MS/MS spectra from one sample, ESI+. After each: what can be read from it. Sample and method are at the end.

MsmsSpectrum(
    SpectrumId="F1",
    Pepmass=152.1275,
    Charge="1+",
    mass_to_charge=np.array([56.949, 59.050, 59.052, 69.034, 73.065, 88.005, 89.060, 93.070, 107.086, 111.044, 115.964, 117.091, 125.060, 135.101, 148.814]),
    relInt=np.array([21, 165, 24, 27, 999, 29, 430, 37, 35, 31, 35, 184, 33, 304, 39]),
    ion=["", "C3H7O+ loss of C3H11NO2", "", "", "C4H9O+ (*CCOCC)", "", "C4H9O2+ loss of C2H9NO", "", "", "", "", "C6H13O2+ loss of H2O + NH3", "", "C6H15O3+ loss of NH3", ""]
)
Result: Likely 2-(2-Ethoxyethoxy)ethanol, CCOCCOCCO (C6H14O3, [M+NH4]+). Likely class: Organooxygen compounds. (p = 0.80). RT = 10.6 min.
Chance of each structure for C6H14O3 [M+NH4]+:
2-(2-Ethoxyethoxy)ethanol, CCOCCOCCO: 0.80
something else: 0.20

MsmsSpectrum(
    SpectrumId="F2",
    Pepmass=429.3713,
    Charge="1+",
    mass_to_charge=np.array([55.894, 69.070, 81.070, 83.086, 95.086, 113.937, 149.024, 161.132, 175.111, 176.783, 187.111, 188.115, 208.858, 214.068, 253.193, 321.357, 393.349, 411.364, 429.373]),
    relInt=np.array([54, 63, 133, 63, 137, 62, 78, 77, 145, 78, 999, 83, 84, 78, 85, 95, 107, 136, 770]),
    ion=["", "C5H9+", "C6H9+", "C6H11+", "C7H11+", "", "", "C12H17+", "C12H15O+", "", "C13H15O+", "", "", "", "", "", "C29H45+ loss of 2 H2O", "", "C29H49O2+ precursor"]
)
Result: Likely formula C29H48O2 ([M+H]+, ion C29H49O2+). (p = 0.83). RT = 10.6 min.
Chance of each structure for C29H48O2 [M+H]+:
CCC(CCC(C)C1CCC2C3C(=O)C=C4CC(O)CCC4(C)C3CCC12C)C(C)C: 0.32
CCC(CCC(C)C1CCC2C3=CC(O)C4CC(O)CCC4(C)C3=CCC21C)C(C)C: 0.07
CC(C)CCCC(C)C1CCC2(C)C3=C(CCC12C)C1(C)CCC(O)C(C)C1CC3=O: 0.05
CCC(CCC(C)C1CCC2C3C(C=O)=C4CC(O)CCC4(C)C3CCC12C)C(C)C: 0.04
Cc1c(C)c2c(c(C)c1O)C=CC(C)(CCCC(C)CCCC(C)CCCC(C)C)O2: 0.04
something else: 0.48

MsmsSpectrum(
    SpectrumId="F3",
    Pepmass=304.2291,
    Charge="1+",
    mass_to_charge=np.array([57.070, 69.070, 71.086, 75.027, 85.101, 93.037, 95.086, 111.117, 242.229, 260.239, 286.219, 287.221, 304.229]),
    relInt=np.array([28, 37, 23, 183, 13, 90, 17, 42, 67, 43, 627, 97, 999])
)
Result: Neutral losses: H2O to 286.219. Tentative formulas, best first: C16H34NO2S+ (score 0.57, explains 83%). Top candidate: [M+H]+ of C16H33NO2S. Assuming C16H34NO2S+: fragment formulas: 286.219 C16H32NOS+, 260.239 C15H34NS+, 111.117 C8H15+, 93.037 C3H9OS+, 75.027 C3H7S+, 69.070 C5H9+, 57.070 C4H9+. RT = 10.6 min

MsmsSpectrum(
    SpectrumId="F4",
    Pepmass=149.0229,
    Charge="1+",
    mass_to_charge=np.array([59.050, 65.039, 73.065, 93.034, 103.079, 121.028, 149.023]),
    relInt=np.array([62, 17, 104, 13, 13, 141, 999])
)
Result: Composition C8H5O3+; not identified further. RT = 10.7 min

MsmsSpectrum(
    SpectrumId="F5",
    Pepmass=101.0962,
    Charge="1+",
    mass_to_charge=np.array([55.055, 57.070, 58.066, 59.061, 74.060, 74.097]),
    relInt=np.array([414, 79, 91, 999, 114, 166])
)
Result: Ion formula probably C6H13O+. A better scan would help confirm this. Much of the strong signal is not assigned to this ion. RT = 10.7 min

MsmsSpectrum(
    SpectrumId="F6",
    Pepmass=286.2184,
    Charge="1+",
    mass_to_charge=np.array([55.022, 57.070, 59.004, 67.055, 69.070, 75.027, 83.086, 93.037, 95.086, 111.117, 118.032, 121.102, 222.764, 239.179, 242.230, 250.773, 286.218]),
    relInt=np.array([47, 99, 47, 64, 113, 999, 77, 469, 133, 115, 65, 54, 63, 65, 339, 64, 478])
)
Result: Neutral losses: CO2 to 242.230. Fragments with one fitting formula: 121.102 C9H13+, 111.117 C8H15+, 95.086 C7H11+, 83.086 C6H11+, 69.070 C5H9+, 67.055 C5H7+, 57.070 C4H9+. RT = 10.7 min

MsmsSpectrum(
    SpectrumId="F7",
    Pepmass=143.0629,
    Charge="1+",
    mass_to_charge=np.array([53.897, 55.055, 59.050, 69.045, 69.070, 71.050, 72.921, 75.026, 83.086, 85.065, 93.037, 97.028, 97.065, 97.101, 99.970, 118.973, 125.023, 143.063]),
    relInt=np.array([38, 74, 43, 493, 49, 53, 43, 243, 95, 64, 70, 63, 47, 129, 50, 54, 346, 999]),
    ion=["", "C4H7+ loss of C2H4N2S", "", "C3H5N2+ loss of C3H6S", "C5H9+ loss of CH2N2S", "", "", "C3H7S+ loss of C3H4N2", "C6H11+ loss of N2S", "", "", "", "", "", "", "", "", "C6H11N2S+ precursor"]
)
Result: Likely formula C6H10N2S ([M+H]+, ion C6H11N2S+). A better scan would help confirm this. (p = 0.81). RT = 10.7 min.
Chance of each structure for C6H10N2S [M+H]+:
3-imidazol-1-ylpropane-1-thiol, SCCCn1ccnc1: 0.34
something else: 0.66

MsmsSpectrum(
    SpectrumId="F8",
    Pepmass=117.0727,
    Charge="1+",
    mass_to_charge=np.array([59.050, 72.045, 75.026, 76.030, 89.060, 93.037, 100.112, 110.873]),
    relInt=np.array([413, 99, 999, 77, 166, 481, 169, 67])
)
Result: Neutral losses: C3H6 to 75.026. RT = 10.7 min

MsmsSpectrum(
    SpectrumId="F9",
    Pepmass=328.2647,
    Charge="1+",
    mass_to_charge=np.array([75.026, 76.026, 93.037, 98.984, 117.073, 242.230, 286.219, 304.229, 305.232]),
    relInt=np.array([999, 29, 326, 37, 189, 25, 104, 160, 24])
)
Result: Neutral losses: C3H6 to 286.219. Tentative formulas, best first: C19H38NOS+ (score 0.33, explains 66%). RT = 10.7 min

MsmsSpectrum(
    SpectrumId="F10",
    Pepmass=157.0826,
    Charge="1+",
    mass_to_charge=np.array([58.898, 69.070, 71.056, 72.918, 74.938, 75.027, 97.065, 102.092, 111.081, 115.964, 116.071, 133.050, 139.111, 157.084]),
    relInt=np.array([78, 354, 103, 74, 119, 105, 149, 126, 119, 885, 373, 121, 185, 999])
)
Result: Ion formula probably C6H14NaO3+. Another ion of the same compound would help confirm this. Much of the strong signal is not assigned to this ion. RT = 10.8 min

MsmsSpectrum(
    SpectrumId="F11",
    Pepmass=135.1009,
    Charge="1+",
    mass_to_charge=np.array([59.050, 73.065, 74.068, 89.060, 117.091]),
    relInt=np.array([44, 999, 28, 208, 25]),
    ion=["C3H7O+ loss of C3H8O2", "C4H9O+ (*CCOCC)", "", "C4H9O2+ loss of C2H6O", ""]
)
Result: Likely 2-(2-Ethoxyethoxy)ethanol, CCOCCOCCO (C6H14O3, [M+H]+). Likely class: Organooxygen compounds. (p = 0.80). RT = 10.8 min.
Chance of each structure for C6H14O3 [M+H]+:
2-(2-Ethoxyethoxy)ethanol, CCOCCOCCO: 0.80
something else: 0.20

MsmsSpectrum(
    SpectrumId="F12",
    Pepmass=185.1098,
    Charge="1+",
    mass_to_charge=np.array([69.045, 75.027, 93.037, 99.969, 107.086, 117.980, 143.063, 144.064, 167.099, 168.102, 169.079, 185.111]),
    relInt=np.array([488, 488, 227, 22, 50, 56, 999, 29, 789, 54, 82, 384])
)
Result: Neutral losses: H2O to 167.099, C3H6 to 143.063. Fragments with one fitting formula: 69.045 C3H5N2+. RT = 10.8 min

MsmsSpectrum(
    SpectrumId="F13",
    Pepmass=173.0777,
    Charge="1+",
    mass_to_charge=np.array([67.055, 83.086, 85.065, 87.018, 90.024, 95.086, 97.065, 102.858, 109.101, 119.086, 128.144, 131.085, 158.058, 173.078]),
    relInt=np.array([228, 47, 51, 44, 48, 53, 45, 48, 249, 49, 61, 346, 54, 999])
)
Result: Ion formula probably C6H14NaO4+. The call may need more than this one scan. RT = 10.8 min

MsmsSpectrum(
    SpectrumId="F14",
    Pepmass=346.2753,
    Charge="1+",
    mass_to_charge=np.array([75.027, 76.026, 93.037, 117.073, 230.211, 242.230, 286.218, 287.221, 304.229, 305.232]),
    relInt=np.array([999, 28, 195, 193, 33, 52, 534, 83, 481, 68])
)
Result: Neutral losses: C3H6 to 304.229. Tentative formulas, best first: C19H40NO2S+ (score 0.11, explains 78%). RT = 10.8 min

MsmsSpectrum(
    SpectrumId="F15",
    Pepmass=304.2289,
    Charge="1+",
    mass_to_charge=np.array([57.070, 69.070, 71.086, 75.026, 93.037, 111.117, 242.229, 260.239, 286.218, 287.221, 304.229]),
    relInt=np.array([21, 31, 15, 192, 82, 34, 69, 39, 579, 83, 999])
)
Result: Neutral losses: H2O to 286.218. Tentative formulas, best first: C16H34NO2S+ (score 0.54, explains 79%). Top candidate: [M+H]+ of C16H33NO2S. Assuming C16H34NO2S+: assigned ions: 286.218 C16H32NOS+, 260.239 C15H34NS+, 111.117 C8H15+, 93.037 C3H9OS+, 75.026 C3H7S+, 69.070 C5H9+. RT = 10.8 min

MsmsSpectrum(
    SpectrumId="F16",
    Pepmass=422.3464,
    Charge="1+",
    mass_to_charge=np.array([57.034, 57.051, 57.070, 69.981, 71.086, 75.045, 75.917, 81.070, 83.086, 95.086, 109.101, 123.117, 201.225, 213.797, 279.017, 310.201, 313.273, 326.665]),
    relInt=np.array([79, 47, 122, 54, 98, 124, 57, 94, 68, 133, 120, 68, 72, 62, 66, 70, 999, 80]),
    ion=["C3H5O+", "", "C4H9+", "", "C5H11+", "C3H7O2+", "", "C6H9+", "C6H11+", "C7H11+", "C8H13+", "C9H15+", "", "", "", "", "C19H37O3+", ""]
)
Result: [M+NH4]+ of C22H44O6; a weak lead is [3-(2,3-dihydroxypropoxy)-2-hydroxypropyl] hexadecanoate, CCCCCCCCCCCCCCCC(=O)OCC(O)COCC(O)CO or something close to it. Likely class: Glycerolipids. (p = 0.52). RT = 10.8 min.
Chance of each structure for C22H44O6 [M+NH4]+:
[3-(2,3-dihydroxypropoxy)-2-hydroxypropyl] hexadecanoate, CCCCCCCCCCCCCCCC(=O)OCC(O)COCC(O)CO: 0.42
CC(C)CCCCCCCCCCCCC(=O)OCC(O)COCC(O)CO: 0.05
CCCCCCCCCCCCCCCC(=O)OC(CO)COCC(O)CO (in silico): 0.05
[2-(2,3-dihydroxypropoxy)-3-hydroxypropyl] hexadecanoate, CCCCCCCCCCCCCCCC(=O)OCC(CO)OCC(O)CO: 0.04
something else: 0.44

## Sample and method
Organisms in the study include: Bacteria, Fungi
MS platform: Q Exactive Plus
Sample: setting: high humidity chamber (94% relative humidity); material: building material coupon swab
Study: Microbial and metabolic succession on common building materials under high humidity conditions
Tags: metabolomics, built environment
Accession: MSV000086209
